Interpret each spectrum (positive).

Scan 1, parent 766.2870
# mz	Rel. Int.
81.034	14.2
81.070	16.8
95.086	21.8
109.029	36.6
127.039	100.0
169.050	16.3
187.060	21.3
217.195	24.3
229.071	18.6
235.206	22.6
Small ions: 169.050 C8H9O4+, 127.039 C6H7O3+, 109.029 C6H5O2+, 95.086 C7H11+, 81.070 C6H9+, 81.034 C5H5O+. Elutes at 598 s.

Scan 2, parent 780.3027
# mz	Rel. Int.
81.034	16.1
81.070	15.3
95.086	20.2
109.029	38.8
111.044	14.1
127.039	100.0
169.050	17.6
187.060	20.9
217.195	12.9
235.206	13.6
Small ions: 169.050 C8H9O4+, 127.039 C6H7O3+, 111.044 C6H7O2+, 109.029 C6H5O2+, 95.086 C7H11+, 81.070 C6H9+, 81.034 C5H5O+. Elutes at 605 s.

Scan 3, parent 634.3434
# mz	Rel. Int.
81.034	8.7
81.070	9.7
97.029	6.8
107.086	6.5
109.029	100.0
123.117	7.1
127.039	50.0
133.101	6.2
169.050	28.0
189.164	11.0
C30H52NO13+; most likely C30H48O13 as [M+NH4]+. No structure assigned. Estimated probability 0.70. Elutes at 609 s.
Candidates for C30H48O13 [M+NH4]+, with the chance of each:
CC(=O)OCC1OC2OC(C)CC=CCC=CCCCCCCCC(=O)OC3C(CO)OC(OC2C(O)C1O)C(O)C3O: 0.10
not listed: 0.90
Peak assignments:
81.034 C5H5O+
81.070 C6H9+
97.029 C5H5O2+
107.086 C8H11+
109.029 C6H5O2+
123.117 C9H15+
127.039 C6H7O3+
133.101 C10H13+
169.050 C8H9O4+
189.164 C14H21+

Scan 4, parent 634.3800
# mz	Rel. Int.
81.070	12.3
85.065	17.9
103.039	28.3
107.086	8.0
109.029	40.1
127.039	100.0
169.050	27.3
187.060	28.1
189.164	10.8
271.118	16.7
C31H56NO12+; most likely C31H52O12 as [M+NH4]+. No structure assigned. Estimated probability 0.84. Elutes at 613 s.
Peak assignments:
81.070 C6H9+
85.065 C5H9O+
103.039 C4H7O3+
107.086 C8H11+
109.029 C6H5O2+
127.039 C6H7O3+
169.050 C8H9O4+
187.060 C8H11O5+
189.164 C14H21+
271.118 C13H19O6+

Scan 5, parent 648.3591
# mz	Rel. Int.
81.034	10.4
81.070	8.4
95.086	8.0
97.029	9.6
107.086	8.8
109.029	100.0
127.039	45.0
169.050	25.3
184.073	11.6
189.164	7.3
Ion formula probably C31H54NO13+. Estimated probability 0.59. Elutes at 618 s.
Peak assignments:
81.034 C5H5O+
81.070 C6H9+
95.086 C7H11+
97.029 C5H5O2+
107.086 C8H11+
109.029 C6H5O2+
127.039 C6H7O3+
169.050 C8H9O4+
184.073 C9H12O4+•
189.164 C14H21+

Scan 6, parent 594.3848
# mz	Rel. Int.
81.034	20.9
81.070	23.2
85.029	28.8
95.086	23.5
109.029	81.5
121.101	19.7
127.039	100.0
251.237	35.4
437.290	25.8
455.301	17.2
Small ions: 127.039 C6H7O3+, 121.101 C9H13+, 109.029 C6H5O2+, 95.086 C7H11+, 85.029 C4H5O2+, 81.070 C6H9+, 81.034 C5H5O+. Elutes at 620 s.

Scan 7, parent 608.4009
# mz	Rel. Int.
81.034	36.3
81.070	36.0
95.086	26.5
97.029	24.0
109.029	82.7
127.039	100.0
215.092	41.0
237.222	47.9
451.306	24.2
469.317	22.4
Small ions: 127.039 C6H7O3+, 109.029 C6H5O2+, 97.029 C5H5O2+, 95.086 C7H11+, 81.070 C6H9+, 81.034 C5H5O+. Elutes at 627 s.

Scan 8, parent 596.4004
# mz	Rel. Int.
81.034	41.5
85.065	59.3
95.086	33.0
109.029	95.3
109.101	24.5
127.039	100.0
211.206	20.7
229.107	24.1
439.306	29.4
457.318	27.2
Ion formula probably C29H58NO11+. Estimated probability 0.57. Elutes at 629 s.
Candidates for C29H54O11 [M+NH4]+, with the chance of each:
CCCCCCCCC(C)CCCCCCCC(=O)OC1C(O)C(O)C(O)C(O)C1OC1OCC(O)C(O)C1O: 0.06
CC(C)CCCCCCCCCCCCCCC(=O)OC1C(O)C(O)C(O)C(O)C1OC1OCC(O)C(O)C1O: 0.06
not listed: 0.88
Peak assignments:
81.034 C5H5O+
85.065 C5H9O+
95.086 C7H11+
109.029 C6H5O2+
109.101 C8H13+
127.039 C6H7O3+
211.206 C14H27O+
229.107 C11H17O5+

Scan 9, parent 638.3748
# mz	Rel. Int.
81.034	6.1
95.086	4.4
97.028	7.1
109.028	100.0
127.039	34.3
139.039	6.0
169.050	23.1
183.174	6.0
Likely CCCCCCCCCCCCCC(=O)OC1C(OC(C)=O)C(COC(C)=O)OC(OCC(O)C(O)CO)C1OC(C)=O or a close isomer (C30H52O13, [M+NH4]+). Likely class: Saccharolipids. Estimated probability 0.72. Elutes at 630 s.
Candidates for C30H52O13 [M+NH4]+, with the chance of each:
CCCCCCCCCCCCCC(=O)OC1C(OC(C)=O)C(COC(C)=O)OC(OCC(O)C(O)CO)C1OC(C)=O: 0.72
CCCCCCCCCCCC(=O)OC1C(OC(C)=O)C(COC(C)=O)OC(OCC(O)C(O)CO)C1OC(=O)CCC: 0.03
not listed: 0.25
Peak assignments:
81.034 C5H5O+
95.086 C7H11+
97.028 C5H5O2+
109.028 C6H5O2+
127.039 C6H7O3+
139.039 C7H7O3+
169.050 C8H9O4+
183.174 C12H23O+

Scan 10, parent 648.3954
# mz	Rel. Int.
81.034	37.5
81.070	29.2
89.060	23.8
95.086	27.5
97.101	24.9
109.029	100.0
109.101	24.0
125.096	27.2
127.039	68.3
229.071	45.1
Ion formula probably C32H58NO12+. Estimated probability 0.59. Elutes at 639 s.
Candidates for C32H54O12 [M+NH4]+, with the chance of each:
CCCCCCCCCCCCCC=CC=CC=CC(=O)OCC1(OC2OC(CO)C(O)C(O)C2O)OC(CO)C(O)C1O: 0.10
CCCCCCCCCCCCCC=CC=CC=CC(=O)OC1C(O)C(CO)OC1(CO)OC1OC(CO)C(O)C(O)C1O: 0.05
CC(=CCOC1OC(CO)C(O)C(O)C1O)CCC1(C)C(C)CC(OC2OC(CO)C(O)C(O)C2O)C2(C)C(C)=CCCC12: 0.04
not listed: 0.81
Peak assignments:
81.034 C5H5O+
81.070 C6H9+
89.060 C4H9O2+
95.086 C7H11+
97.101 C7H13+
109.029 C6H5O2+
109.101 C8H13+
125.096 C8H13O+
127.039 C6H7O3+
229.071 C10H13O6+

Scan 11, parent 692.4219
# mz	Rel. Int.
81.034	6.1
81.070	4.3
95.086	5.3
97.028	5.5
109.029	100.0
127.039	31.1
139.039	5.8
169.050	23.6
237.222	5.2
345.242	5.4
Ion formula probably C34H62NO13+. Estimated probability 0.51. Elutes at 656 s.
Peak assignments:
81.034 C5H5O+
81.070 C6H9+
95.086 C7H11+
97.028 C5H5O2+
109.029 C6H5O2+
127.039 C6H7O3+
139.039 C7H7O3+
169.050 C8H9O4+
237.222 C16H29O+
345.242 C22H33O3+

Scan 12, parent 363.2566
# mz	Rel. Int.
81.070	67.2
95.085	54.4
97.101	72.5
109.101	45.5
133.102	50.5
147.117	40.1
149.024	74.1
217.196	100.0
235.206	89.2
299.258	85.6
Ranked ion formulas (unconfirmed): C19H39O4S+, score 0.51. If right, neutral C19H38O4S, [M+H]+. Under C19H39O4S+: main product ions: 299.258 C18H35O3+, 235.206 C16H27O+, 217.196 C16H25+, 147.117 C11H15+, 133.102 C10H13+, 109.101 C8H13+, 97.101 C7H13+, 95.085 C7H11+, 81.070 C6H9+. Elutes at 678 s.

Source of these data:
Source given for the study: Ocean Environmental Samples
Mass spectrometer: Q Exactive
Sample metadata: method: Q Exactive LC-MS
Title: 220420 PlumesBlooms EnvMetabOrbi
